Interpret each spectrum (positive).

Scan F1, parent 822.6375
639.5873:100[C47H75+] 184.0730:99[C5H15NO4P+] 763.5788:42 638.5842:18[C43H76NO2+] 146.9816:12 762.5768:5[C45H81NO6P+ loss of C3H8O] 124.9996:3 599.5954:3 617.6053:2
Interpretation: Tentatively the lipid PC O-40:5 (C48H88NO7P, [M+H]+). Elutes at 1355 s.

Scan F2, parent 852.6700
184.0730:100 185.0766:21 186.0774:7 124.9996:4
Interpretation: Tentatively the lipid PC O-42:5 (C50H92NO7P, [M+H]+). What was isolated is the M+2 isotope of that ion. Elutes at 1362 s.

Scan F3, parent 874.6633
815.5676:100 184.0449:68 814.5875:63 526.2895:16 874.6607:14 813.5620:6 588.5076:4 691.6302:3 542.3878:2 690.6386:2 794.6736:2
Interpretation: The ion is C52H93NO7P+. This scan alone may not settle the call. Elutes at 1364 s.

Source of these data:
Species: Homo sapiens
Instrument: LTQ Velos ETD
Method: LC-MS/MS lipidomics, positive mode
Material: blood plasma
Clinical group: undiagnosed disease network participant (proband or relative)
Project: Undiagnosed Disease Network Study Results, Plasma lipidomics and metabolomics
